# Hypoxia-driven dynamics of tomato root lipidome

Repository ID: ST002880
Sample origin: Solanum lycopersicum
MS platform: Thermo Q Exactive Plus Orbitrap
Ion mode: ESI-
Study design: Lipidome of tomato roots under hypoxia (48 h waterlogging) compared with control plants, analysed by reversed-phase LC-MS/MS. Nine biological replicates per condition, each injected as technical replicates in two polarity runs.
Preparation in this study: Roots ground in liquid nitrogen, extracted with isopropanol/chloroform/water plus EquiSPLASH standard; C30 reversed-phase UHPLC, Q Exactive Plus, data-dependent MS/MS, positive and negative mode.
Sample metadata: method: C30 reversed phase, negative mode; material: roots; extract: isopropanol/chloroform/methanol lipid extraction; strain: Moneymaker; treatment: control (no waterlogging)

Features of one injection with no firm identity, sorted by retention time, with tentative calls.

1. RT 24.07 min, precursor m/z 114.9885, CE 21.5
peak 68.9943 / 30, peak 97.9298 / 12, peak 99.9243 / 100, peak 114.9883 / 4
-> Reads as inorganic or metal-containing ion. A better scan would help confirm this. (p = 0.78) The spectrum may be mixed.

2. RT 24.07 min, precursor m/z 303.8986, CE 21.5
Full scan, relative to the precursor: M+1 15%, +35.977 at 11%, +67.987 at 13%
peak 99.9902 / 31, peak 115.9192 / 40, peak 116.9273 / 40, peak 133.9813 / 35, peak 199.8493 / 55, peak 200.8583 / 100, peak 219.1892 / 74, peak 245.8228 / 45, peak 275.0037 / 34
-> Reads as inorganic or metal-containing ion. (p = 0.65)

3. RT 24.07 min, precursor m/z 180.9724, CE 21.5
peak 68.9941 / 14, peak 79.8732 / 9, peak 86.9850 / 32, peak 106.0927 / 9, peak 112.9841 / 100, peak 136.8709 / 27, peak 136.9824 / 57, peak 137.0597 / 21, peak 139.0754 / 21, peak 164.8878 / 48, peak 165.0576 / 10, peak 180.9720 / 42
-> Reads as inorganic or metal-containing ion. (p = 0.80) The spectrum may be mixed.

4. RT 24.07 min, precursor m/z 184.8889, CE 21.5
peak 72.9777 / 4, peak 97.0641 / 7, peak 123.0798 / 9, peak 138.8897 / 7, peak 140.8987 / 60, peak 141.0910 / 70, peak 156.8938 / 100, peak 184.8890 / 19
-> Neutral losses: CO to 156.8938, CO2 to 140.8987. The spectrum may be mixed.

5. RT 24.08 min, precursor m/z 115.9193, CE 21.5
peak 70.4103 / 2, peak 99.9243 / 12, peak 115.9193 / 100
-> Reads as inorganic or metal-containing ion. A better scan would help confirm this. (p = 0.78)

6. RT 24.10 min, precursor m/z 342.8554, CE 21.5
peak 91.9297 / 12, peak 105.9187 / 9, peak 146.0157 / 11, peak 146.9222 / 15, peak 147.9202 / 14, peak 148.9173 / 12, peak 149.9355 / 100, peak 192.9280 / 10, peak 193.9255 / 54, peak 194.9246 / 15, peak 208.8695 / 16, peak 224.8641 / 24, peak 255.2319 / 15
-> Reads as inorganic or metal-containing ion. (p = 0.80)

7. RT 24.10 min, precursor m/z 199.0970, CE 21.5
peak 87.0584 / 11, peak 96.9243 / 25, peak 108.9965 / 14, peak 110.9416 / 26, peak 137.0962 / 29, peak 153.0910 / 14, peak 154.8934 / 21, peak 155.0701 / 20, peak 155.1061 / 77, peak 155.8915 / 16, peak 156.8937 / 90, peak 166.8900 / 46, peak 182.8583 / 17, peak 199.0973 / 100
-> Neutral losses: CO2 to 155.1061. The spectrum may be mixed.

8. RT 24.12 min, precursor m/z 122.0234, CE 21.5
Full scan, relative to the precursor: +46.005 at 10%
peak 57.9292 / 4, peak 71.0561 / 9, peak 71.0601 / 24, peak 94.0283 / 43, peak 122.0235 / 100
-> Reads as inorganic or metal-containing ion. A better scan would help confirm this. (p = 0.78)

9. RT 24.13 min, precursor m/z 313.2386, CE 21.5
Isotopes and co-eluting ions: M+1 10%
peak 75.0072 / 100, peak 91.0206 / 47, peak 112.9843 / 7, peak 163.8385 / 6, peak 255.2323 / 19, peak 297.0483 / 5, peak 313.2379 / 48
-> Likely formula C18H34O4 ([M-H]-, ion C18H33O4-). Much of the strong signal is not assigned to this ion.

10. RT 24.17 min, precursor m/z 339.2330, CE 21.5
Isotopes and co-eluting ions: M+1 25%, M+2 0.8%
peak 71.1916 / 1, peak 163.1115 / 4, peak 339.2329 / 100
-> The ion is C23H31O2-. A better scan would help confirm this.

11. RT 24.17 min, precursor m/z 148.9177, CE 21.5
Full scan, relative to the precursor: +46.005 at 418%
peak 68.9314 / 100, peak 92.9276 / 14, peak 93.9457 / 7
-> Reads as inorganic or metal-containing ion. (p = 0.80)

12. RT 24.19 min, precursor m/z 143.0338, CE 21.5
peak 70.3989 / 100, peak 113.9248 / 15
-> Reads as inorganic or metal-containing ion. A better scan would help confirm this. (p = 0.78) The spectrum may be mixed.

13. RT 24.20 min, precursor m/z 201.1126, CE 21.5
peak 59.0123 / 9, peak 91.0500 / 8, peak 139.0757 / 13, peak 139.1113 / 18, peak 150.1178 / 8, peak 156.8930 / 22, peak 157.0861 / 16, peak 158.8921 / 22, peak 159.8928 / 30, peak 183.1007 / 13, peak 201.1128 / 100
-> Likely formula C10H18O4 ([M-H]-, ion C10H17O4-). The spectrum may be mixed.

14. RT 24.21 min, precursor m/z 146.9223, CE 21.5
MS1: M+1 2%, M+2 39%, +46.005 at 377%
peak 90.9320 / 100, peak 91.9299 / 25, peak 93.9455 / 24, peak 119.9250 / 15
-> Reads as inorganic or metal-containing ion. (p = 0.80)

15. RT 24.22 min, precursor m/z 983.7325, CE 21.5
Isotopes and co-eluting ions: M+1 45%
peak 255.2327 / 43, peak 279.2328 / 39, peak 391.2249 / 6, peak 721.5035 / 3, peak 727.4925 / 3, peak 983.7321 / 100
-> Likely formula C56H105O11P ([M-H]-, ion C56H104O11P-). Class: Glycerophospholipids. (p = 1.00).
Assigned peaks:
  m/z 983.7321 precursor
  m/z 727.4925 C40H72O9P-
  m/z 721.5035 C38H74O10P-
  m/z 391.2249 C19H36O6P-
  m/z 279.2328 C18H31O2-
  m/z 255.2327 C16H31O2-
Candidates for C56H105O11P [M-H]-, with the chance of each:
  CCCCCC=CCC=CCCCCCCCC(=O)OC(COC(=O)CCCCCCCCCCCCCCC)COP(=O)(O)OCC(CO)OC(=O)CCCCCCCCCCCCCCC 11%
  CCCCCC=CCC=CCCCCCCCC(=O)OCC(COP(=O)(O)OCC(CO)OC(=O)CCCCCCCCCCCCCCC)OC(=O)CCCCCCCCCCCCCCC 9%
  CCCCCC=CCC=CCCCCCCCC(=O)OC(COC(=O)CCCCCCCCCCCCCCC)COP(=O)(O)OCC(O)COC(=O)CCCCCCCCCCCCCCC (in silico) 7%
  CCCCCC=CCC=CCCCCCCCC(=O)OC(COC(=O)CCCCCCCCCCCCC)COP(=O)(O)OCC(CO)OC(=O)CCCCCCCCCCCCCCCCC 3%
  none of these 70%

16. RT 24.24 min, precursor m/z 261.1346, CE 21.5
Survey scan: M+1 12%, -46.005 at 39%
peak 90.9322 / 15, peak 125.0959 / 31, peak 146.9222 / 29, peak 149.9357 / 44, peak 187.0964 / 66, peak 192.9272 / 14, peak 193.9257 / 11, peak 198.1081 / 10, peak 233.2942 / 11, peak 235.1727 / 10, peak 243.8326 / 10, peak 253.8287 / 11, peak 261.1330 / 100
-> The ion is C12H21O6-.

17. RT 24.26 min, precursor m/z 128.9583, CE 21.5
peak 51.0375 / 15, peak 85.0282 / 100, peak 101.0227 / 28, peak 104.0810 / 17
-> Reads as inorganic or metal-containing ion. A better scan would help confirm this. (p = 0.78) The spectrum may be mixed.

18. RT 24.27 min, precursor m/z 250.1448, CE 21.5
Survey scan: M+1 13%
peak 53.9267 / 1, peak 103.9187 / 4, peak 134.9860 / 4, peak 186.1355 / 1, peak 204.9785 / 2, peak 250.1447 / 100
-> Reads as inorganic or metal-containing ion. A better scan would help confirm this. (p = 0.78)

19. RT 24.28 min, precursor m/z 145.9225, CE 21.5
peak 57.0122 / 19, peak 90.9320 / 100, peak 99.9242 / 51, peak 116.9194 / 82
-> Reads as inorganic or metal-containing ion. (p = 0.80) The spectrum may be mixed.
